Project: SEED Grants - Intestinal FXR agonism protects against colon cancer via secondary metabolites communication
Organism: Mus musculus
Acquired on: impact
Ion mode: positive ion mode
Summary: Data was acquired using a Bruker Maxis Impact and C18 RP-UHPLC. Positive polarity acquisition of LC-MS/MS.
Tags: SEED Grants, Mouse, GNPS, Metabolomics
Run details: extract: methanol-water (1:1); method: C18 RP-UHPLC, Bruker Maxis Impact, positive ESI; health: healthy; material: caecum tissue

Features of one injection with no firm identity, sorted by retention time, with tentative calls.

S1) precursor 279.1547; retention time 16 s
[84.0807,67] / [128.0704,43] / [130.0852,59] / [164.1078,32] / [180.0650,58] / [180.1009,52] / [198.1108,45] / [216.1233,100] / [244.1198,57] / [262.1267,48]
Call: C11H23N2O6+; most likely C11H22N2O6 as [M+H]+. No structure assigned. Likely class: Carboxylic acids and derivatives. Estimated probability 0.90.
Candidates for C11H22N2O6 [M+H]+, with the chance of each: 35% NC(CCCCNCC(=O)C(O)C(O)CO)C(=O)O | 11% NC(CCCCNCC1(O)OCC(O)C1O)C(=O)O | 54% something else
Peak assignments: 84.0807 = C5H10N+ | 128.0704 = C6H10NO2+ | 130.0852 = C6H12NO2+ | 180.0650 = C9H10NO3+ loss of C2H13NO3 | 180.1009 = C10H14NO2+ loss of CH9NO4 | 216.1233 = C10H18NO4+ loss of CH5NO2 | 262.1267 = C11H20NO6+ loss of NH3

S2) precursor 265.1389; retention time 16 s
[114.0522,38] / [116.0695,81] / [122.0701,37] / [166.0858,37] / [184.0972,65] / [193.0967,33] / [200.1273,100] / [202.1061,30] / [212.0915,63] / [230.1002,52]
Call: Ion formula probably C10H21N2O6+. This scan alone may not settle the call. Estimated probability 0.78.
Peak assignments: 116.0695 = C5H10NO2+ | 166.0858 = C9H12NO2+ loss of CH9NO4 | 184.0972 = C9H14NO3+ loss of CH7NO3 | 193.0967 = C10H13N2O2+ loss of H8O4 | 202.1061 = C9H16NO4+ loss of CH5NO2 | 212.0915 = C10H14NO4+ loss of 2 H2O + NH3

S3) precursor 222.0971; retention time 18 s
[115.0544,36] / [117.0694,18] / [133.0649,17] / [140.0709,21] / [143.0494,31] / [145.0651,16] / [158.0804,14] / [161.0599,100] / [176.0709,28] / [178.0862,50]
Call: C8H16NO6+; most likely C8H15NO6 as [M+H]+. No structure assigned. Some main peaks are unassigned, so the spectrum may be mixed.
